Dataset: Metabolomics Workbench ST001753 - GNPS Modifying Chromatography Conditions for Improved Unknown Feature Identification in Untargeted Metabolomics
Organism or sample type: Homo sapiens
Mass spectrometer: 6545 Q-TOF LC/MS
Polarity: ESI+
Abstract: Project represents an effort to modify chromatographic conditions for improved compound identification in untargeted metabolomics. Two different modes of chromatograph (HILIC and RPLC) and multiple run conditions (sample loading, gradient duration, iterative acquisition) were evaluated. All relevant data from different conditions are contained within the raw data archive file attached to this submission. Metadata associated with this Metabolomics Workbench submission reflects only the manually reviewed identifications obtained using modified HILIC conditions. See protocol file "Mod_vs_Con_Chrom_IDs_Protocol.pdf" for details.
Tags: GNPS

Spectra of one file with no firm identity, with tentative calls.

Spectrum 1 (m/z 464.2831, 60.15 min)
ions = [(464.2802,100.0,"precursor"),(339.2655,34.9,"C24H35O+"),(126.0222,24.3,"C2H8NO3S+"),(321.2568,22.8,"C24H33+"),(208.0622,17.8,"C7H14NO4S+"),(243.2071,13.4),(147.1146,9.4),(229.1557,9.1),(243.1691,8.9),(133.0998,8.7,"C10H13+")]
Annotation: Tentatively Taurodeoxycholic acid, CC(CCC(=O)NCCS(=O)(=O)O)C1CCC2C3CCC4CC(O)CCC4(C)C3CC(O)C12C (C26H45NO6S, [M+H-2H2O]+). Likely class: Steroids and steroid derivatives.
Possible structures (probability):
Taurodeoxycholic acid, CC(CCC(=O)NCCS(=O)(=O)O)C1CCC2C3CCC4CC(O)CCC4(C)C3CC(O)C12C as [M+H-2H2O]+ (69%)
CC(CCC(=O)NCCS(=O)(=O)O)C1CCC2=C3CCC4CC(O)CCC4(C)C3CCC21C as [M+H-H2O]+ (7%)
CC(CCC(=O)NCCS(=O)(=O)O)C1CCC2C1C(C)CC1C2C(O)CC2CC(O)CCC21C as [M+H-2H2O]+ (3%)
not listed (21%)

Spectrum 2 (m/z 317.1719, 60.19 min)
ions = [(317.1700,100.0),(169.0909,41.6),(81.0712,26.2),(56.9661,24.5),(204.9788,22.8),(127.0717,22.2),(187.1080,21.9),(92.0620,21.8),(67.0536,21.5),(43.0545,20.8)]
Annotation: Ion formula probably C14H25N2O6+. This spectrum alone may not be enough to confirm it.

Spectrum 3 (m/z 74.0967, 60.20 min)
ions = [(46.0660,100.0,"C2H8N+ loss of C2H4"),(74.0965,26.7,"precursor"),(44.0503,21.2,"C2H6N+ loss of C2H6"),(46.0303,8.3),(42.0355,7.1),(57.9347,6.4),(45.0579,5.2),(56.9322,3.2),(45.1856,1.1)]
Annotation: Ion formula probably C4H12N+. This scan alone may not settle the call.

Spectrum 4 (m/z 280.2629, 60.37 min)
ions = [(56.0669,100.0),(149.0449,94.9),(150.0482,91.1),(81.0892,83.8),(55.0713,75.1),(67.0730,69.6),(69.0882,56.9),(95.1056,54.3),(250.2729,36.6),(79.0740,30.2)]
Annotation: Unassigned.

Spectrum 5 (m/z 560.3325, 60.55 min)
ions = [(184.0722,100.0,"C5H15NO4P+"),(104.1067,21.1,"C5H14NO+"),(542.3215,14.3,"C28H49NO7P+ loss of H2O"),(501.2483,12.0),(105.1100,5.3),(543.3267,3.3),(500.2408,2.6),(106.1119,2.4),(86.0968,2.4),(146.9808,1.5)]
Annotation: C28H51NO8P+; most likely C28H50NO8P as [M+H]+. No structure assigned. Likely class: Glycerophospholipids.

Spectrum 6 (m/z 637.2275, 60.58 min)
ions = [(637.2245,100.0,"precursor"),(619.2142,16.6,"C34H35O11+ loss of H2O"),(537.2082,15.2,"C30H33O9+"),(461.3227,6.0),(601.1987,4.6),(519.1990,4.4,"C30H31O8+"),(565.2047,3.9,"C31H33O10+ loss of C3H4O2"),(575.2235,3.0,"C33H35O9+ loss of CH2O3"),(351.0928,2.9,"C13H19O11+"),(323.0979,2.9,"C12H19O10+")]
Annotation: Ion formula probably C34H37O12+.

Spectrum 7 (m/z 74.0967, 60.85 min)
ions = [(46.0655,100.0,"C2H8N+ loss of C2H4"),(44.0501,52.1,"C2H6N+ loss of C2H6"),(74.0966,22.4,"precursor"),(57.0686,7.1,"C4H9+ loss of NH3"),(46.0296,6.8),(56.9350,6.8),(41.0384,4.1),(46.1406,3.2),(46.9370,1.8),(44.0745,1.7)]
Annotation: Ion formula probably C4H12N+. This spectrum alone may not be enough to confirm it.

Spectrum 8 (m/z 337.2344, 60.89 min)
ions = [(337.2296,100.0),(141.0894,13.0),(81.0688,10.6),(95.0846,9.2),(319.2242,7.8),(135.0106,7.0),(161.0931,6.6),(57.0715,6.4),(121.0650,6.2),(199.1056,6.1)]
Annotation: Mass differences fit H2O to 319.2242. Ranked ion formulas (unconfirmed): C18H34NaO4+ (67% of fragment height).

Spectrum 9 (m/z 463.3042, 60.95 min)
ions = [(271.2034,100.0,"C19H27O+"),(463.3039,24.4,"precursor"),(253.1935,19.3,"C19H25+"),(175.0740,11.3,"C11H11O2+"),(184.0751,9.7),(104.1070,9.3),(99.0437,5.6,"C5H7O2+"),(272.2069,5.3),(288.2002,4.0),(283.2393,3.5)]
Annotation: C27H43O6+; most likely C27H42O6 as [M+H]+. No structure assigned. Likely class: Steroids and steroid derivatives.

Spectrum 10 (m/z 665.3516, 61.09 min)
ions = [(665.3497,100.0,"precursor"),(489.3161,80.0,"C27H46NaO6+"),(490.3223,15.8),(576.8821,5.7),(558.0591,4.5),(489.6878,3.4),(267.1620,3.3),(300.1325,3.3),(408.2775,2.8),(415.2742,2.8)]
Annotation: Ion formula probably C33H54NaO12+.

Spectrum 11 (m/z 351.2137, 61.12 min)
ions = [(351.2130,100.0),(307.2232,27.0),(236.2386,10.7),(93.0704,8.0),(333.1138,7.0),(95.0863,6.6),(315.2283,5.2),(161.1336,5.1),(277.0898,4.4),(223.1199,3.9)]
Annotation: Ion formula probably C20H31O5+. This spectrum alone may not be enough to confirm it.

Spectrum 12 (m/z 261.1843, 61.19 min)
ions = [(261.1825,100.0,"precursor"),(93.0697,87.3,"C7H9+"),(119.0854,63.8,"C9H11+"),(107.0862,52.7,"C8H11+"),(163.1112,35.3,"C11H15O+ loss of C6H10O"),(105.0688,32.1,"C8H9+"),(145.1005,31.4,"C11H13+"),(243.1750,29.3,"C17H23O+ loss of H2O"),(109.0985,28.5),(151.1117,25.8,"C10H15O+")]
Annotation: C17H25O2+; most likely C17H24O2 as [M+H]+. No structure assigned.

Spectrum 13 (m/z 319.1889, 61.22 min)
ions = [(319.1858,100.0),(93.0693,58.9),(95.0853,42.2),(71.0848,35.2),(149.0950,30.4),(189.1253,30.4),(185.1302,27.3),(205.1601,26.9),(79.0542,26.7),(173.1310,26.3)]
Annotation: Mass differences fit C6H10O4 to 173.1310. Small ions: 95.0853 C7H11+, 93.0693 C7H9+, 79.0542 C6H7+, 71.0848 C5H11+.

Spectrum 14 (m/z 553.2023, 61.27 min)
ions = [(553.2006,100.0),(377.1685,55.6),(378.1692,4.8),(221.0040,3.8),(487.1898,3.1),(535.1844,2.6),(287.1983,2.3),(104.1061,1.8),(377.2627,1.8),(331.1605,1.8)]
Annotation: Mass differences fit C6H8O6 to 377.1685. Ranked ion formulas (unconfirmed): C25H33N2O12+ (87% of fragment height).

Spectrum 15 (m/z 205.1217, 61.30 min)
ions = [(145.0644,100.0,"C10H9O+ loss of C3H8O"),(163.0746,52.7,"C10H11O2+ loss of C3H6"),(205.1210,42.5,"precursor"),(117.0691,31.4,"C9H9+ loss of C4H8O2"),(93.0695,16.7,"C7H9+"),(135.1156,11.7,"C10H15+ loss of C3H2O2"),(149.0573,11.7),(142.9149,10.8),(121.0636,10.4,"C8H9O+ loss of C5H8O"),(133.9079,9.1)]
Annotation: C13H17O2+; most likely C13H16O2 as [M+H]+. No structure assigned.

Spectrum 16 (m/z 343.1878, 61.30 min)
ions = [(343.1866,100.0,"precursor"),(299.1983,73.1,"C20H27O2+ loss of CO2"),(67.0553,26.9,"C5H7+"),(93.0691,24.2,"C7H9+"),(81.0692,20.3,"C6H9+"),(119.0849,18.7,"C9H11+"),(83.0856,13.3,"C6H11+"),(71.0496,12.5,"C4H7O+"),(311.1593,12.3),(101.0943,12.2)]
Annotation: Ion formula probably C21H27O4+. This spectrum alone may not be enough to confirm it.
Possible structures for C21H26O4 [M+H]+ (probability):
Septeremophilane F, CCC(C)C=CC=CC(=O)OC1C=CC2=CC(=O)C(O)=CC2(C)C1C (35%)
not listed (65%)

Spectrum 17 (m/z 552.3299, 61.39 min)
ions = [(552.3284,100.0,"precursor"),(184.0723,99.8,"C5H15NO4P+"),(104.1069,94.3,"C5H14NO+"),(534.3175,18.5,"C26H49NO8P+ loss of H2O"),(363.0927,12.3),(86.0960,6.0,"C5H12N+"),(377.1666,5.0),(71.0721,3.0),(185.0784,2.9),(535.3231,2.8)]
Annotation: A weak lead: LPC 18:2;O2, C26H50NO9P, [M+H]+.

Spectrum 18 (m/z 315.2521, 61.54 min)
ions = [(95.0854,100.0,"C7H11+"),(71.0857,54.8,"C5H11+"),(81.0699,49.9,"C6H9+"),(85.1010,49.1,"C6H13+"),(43.0548,45.3,"C3H7+"),(67.0544,39.4,"C5H7+"),(113.0952,38.7,"C7H13O+"),(109.1009,36.9,"C8H13+"),(69.0698,35.9,"C5H9+"),(131.0854,32.0,"C10H11+")]
Annotation: C18H35O4+; most likely C18H34O4 as [M+H]+. No structure assigned. Likely class: Fatty Acyls.

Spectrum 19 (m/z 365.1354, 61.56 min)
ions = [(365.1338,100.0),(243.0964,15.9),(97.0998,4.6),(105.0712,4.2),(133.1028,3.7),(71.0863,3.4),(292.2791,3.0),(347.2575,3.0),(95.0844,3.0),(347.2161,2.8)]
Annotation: Ion formula probably C20H22NaO5+.

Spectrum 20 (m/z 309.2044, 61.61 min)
ions = [(109.0651,100.0,"C7H9O+"),(273.1832,86.4,"C18H25O2+ loss of 2 H2O"),(83.0863,52.9,"C6H11+"),(145.1004,45.5,"C11H13+"),(95.0487,43.5,"C6H7O+"),(121.1011,40.7,"C9H13+"),(109.1006,39.9,"C8H13+"),(255.1742,39.4,"C18H23O+ loss of 3 H2O"),(95.0853,36.7,"C7H11+"),(149.1318,36.2,"C11H17+")]
Annotation: Ion formula probably C18H29O4+. This spectrum alone may not be enough to confirm it.

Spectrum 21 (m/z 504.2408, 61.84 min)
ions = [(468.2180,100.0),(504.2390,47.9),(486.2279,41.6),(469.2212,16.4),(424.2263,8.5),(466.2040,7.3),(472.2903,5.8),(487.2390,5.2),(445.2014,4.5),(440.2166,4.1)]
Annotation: Mass differences fit H2O to 486.2279, 2 H2O to 468.2180.

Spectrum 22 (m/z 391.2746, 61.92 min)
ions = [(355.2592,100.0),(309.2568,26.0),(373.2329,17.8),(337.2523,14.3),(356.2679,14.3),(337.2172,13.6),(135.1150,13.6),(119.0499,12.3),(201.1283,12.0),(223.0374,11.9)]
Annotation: Not annotated.

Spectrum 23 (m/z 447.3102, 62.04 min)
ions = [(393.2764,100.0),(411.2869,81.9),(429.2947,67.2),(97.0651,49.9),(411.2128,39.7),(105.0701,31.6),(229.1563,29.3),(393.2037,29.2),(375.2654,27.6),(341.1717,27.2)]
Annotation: The ion is C27H43O5+.

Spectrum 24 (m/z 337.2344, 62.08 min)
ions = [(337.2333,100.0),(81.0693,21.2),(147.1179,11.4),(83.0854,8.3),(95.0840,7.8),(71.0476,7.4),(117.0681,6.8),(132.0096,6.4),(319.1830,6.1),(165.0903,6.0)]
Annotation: Small ions: 83.0854 C6H11+, 81.0693 C6H9+.

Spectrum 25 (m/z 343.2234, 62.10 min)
ions = [(343.2225,100.0,"precursor"),(105.0330,44.6,"C7H5O+"),(163.0737,40.7),(289.2155,10.1,"C19H29O2+ loss of CH3NaO"),(95.0862,9.5,"C7H11+"),(107.0836,7.5),(81.0702,7.3,"C6H9+"),(71.0843,4.6,"C5H11+"),(145.1020,3.8,"C11H13+"),(119.0851,3.6,"C9H11+")]
Annotation: [M+Na]+ of C20H32O3; a weak lead is Grindelic acid, CC1=CCC2C(C)(C)CCCC2(C)C12CCC(C)(CC(=O)O)O2 or something close to it. Likely class: Prenol lipids.
Possible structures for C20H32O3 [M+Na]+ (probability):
Grindelic acid, CC1=CCC2C(C)(C)CCCC2(C)C12CCC(C)(CC(=O)O)O2 (45%)
not listed (55%)

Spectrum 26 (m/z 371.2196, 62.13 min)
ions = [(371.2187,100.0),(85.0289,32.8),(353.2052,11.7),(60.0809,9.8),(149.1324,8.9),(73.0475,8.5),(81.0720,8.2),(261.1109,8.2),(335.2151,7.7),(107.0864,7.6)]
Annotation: Small ions: 149.1324 C11H17+, 107.0864 C8H11+, 85.0289 C4H5O2+, 60.0809 C3H10N+. Possible markers: 85.0289 (the acylcarnitine marker). Ranked ion formulas (unconfirmed): C18H31N2O6+ (63% of fragment height).

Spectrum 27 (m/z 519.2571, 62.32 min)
ions = [(343.2228,100.0,"C20H32NaO3+"),(519.2531,32.5,"precursor"),(217.0303,20.9,"C6H10NaO7+"),(325.2119,15.5,"C20H30NaO2+"),(199.0207,12.9,"C6H8NaO6+"),(104.1064,11.6),(411.1937,11.5),(344.2265,10.9),(406.1906,5.3),(428.1962,5.1)]
Annotation: C26H40NaO9+; most likely C26H40O9 as [M+Na]+. No structure assigned.

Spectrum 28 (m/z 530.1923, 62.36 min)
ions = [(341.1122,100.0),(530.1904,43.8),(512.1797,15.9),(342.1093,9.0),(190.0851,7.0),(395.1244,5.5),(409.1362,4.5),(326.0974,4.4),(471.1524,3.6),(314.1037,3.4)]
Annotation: Mass differences fit H2O to 512.1797. Ranked ion formulas (unconfirmed): C29H28N3O7+ (87% of fragment height).

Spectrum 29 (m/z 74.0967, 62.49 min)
ions = [(46.0656,100.0,"C2H8N+ loss of C2H4"),(74.0969,77.3,"precursor"),(44.0502,43.0,"C2H6N+ loss of C2H6"),(42.0336,8.7),(45.0583,6.2),(58.0650,2.9),(46.4240,2.6),(41.0399,1.6)]
Annotation: The ion is C4H12N+. Likely class: Organonitrogen compounds.

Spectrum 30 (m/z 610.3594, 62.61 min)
ions = [(416.3145,100.0,"C26H42NO3+"),(417.3163,12.1),(341.2823,11.3,"C24H37O+"),(76.0394,5.6,"C2H6NO2+"),(323.2714,4.3,"C24H35+"),(434.3258,2.1),(158.0810,1.3),(107.0843,1.2),(149.1322,1.1)]
Annotation: [M+H]+ of C32H51NO10; a weak lead is CC(CCC(=O)NCC(=O)O)C1CCC2C3CCC4CC(OC5OC(C(=O)O)C(O)C(O)C5O)CCC4(C)C3CCC12C or something close to it. Likely class: Steroids and steroid derivatives.
Possible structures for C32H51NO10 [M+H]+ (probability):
CC(CCC(=O)NCC(=O)O)C1CCC2C3CCC4CC(OC5OC(C(=O)O)C(O)C(O)C5O)CCC4(C)C3CCC12C (59%)
not listed (41%)

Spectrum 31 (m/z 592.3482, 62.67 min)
ions = [(416.3161,100.0,"C26H42NO3+"),(417.3227,25.5),(323.2668,19.4),(76.0409,15.3),(341.2841,8.9,"C24H37O+"),(582.2410,8.3),(156.0778,8.0),(207.0656,8.0,"C11H11O4+"),(159.1159,7.6,"C12H15+"),(592.3528,7.4,"precursor")]
Annotation: Ion formula probably C32H50NO9+.
Possible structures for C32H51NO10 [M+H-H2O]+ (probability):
CC(CCC(=O)NCC(=O)O)C1CCC2C3CCC4CC(OC5OC(C(=O)O)C(O)C(O)C5O)CCC4(C)C3CCC12C (19%)
not listed (81%)

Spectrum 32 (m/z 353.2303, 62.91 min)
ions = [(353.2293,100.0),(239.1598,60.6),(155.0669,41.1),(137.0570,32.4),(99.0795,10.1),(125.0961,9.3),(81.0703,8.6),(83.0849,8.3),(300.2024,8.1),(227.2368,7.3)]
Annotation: Small ions: 83.0849 C6H11+, 81.0703 C6H9+.

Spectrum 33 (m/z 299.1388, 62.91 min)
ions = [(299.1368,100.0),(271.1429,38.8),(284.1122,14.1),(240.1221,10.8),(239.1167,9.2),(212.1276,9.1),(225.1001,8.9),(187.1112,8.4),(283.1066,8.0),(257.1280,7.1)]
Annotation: Mass differences fit CO to 271.1429, C2H2O to 257.1280, C2H4O2 to 239.1167.

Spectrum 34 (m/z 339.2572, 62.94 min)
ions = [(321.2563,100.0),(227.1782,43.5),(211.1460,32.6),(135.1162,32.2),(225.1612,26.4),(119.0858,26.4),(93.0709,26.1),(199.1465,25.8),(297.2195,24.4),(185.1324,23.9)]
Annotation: Small ions: 135.1162 C10H15+, 119.0858 C9H11+, 93.0709 C7H9+.
